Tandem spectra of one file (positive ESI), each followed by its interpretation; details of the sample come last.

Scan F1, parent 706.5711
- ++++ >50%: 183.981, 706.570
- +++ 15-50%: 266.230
Best ion formula, uncertain: C39H81NO7P+. This scan alone may not settle the call. It comes off at 3341 s.

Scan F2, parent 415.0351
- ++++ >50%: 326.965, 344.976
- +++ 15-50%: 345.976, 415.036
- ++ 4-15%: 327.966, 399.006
Reads as inorganic or metal-containing ion. Confidence 0.80. It comes off at 3334 s.

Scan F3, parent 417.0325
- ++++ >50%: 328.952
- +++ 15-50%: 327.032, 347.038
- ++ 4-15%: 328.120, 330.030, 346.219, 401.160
Reads as inorganic or metal-containing ion. This scan alone may not settle the call. Confidence 0.78. It comes off at 3340 s.

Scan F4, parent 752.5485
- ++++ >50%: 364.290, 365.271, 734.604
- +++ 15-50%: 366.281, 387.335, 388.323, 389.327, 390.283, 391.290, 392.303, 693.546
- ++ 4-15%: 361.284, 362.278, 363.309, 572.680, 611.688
Best ion formula, uncertain: C43H77NO7P+. What was isolated is the M+2 isotope of that ion. Confidence 0.54. It comes off at 3344 s.

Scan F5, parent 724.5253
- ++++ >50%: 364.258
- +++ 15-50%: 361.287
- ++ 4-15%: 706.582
Best ion formula, uncertain: C41H75NO7P+. It comes off at 3364 s.

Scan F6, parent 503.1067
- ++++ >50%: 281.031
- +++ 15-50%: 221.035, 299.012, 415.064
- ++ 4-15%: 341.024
Reads as siloxane background ion. This scan alone may not settle the call. Confidence 0.93. It comes off at 3335 s.

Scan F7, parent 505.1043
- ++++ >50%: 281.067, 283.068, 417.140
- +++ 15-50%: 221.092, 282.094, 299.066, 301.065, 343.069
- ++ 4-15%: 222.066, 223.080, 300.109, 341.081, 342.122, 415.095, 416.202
Reads as siloxane background ion. This scan alone may not settle the call. Confidence 0.93. It comes off at 3341 s.

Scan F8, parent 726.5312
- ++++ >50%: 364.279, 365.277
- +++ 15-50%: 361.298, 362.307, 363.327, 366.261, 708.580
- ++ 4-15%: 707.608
Best ion formula, uncertain: C41H75NO7P+. What was isolated is the M+2 isotope of that ion. It comes off at 3327 s.

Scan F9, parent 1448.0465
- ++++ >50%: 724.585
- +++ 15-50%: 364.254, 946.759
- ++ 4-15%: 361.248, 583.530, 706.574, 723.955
Best ion formula, uncertain: C82H149N2O14P2+. This ion alone may not settle the call. Much of the strong signal is not assigned to this ion. It comes off at 3334 s.

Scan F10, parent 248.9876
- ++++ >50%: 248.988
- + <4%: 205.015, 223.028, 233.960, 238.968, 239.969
Reads as inorganic or metal-containing ion. This scan alone may not settle the call. Confidence 0.78. It comes off at 3338 s.

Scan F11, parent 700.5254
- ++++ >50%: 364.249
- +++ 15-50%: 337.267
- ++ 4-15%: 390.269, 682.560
The ion is C39H75NO7P+. Likely class: Glycerophospholipids. This scan alone may not settle the call. Confidence 0.95. It comes off at 3345 s.

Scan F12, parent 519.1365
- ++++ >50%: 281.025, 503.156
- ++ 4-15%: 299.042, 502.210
Reads as siloxane background ion. This scan alone may not settle the call. Confidence 0.93. It comes off at 3337 s.

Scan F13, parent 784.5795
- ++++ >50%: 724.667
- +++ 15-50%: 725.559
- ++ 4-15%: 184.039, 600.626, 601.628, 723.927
Best ion formula, uncertain: C44H83NO8P+. This scan alone may not settle the call. Much of the strong signal is not assigned to this ion. It comes off at 3360 s.

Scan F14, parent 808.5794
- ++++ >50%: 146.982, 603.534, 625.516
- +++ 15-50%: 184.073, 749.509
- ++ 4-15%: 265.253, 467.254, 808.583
Precursor loses C3H9N to 749.509. Tentatively the lipid PC 36:2 (C44H84NO8P, [M+Na]+). This scan alone may not settle the call. Confidence 0.60. It comes off at 3364 s.

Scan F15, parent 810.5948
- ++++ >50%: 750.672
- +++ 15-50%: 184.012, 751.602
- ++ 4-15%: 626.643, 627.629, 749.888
Best ion formula, uncertain: C46H85NO8P+. This scan alone may not settle the call. Much of the strong signal is not assigned to this ion. It comes off at 3361 s.

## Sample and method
Organism: Homo sapiens
MS platform: LTQ Orbitrap Velos
Sample: method: lipidomics, positive mode; material: Calu-3 2B4 cells; treatment: mock infection; time: 18 hours
Project: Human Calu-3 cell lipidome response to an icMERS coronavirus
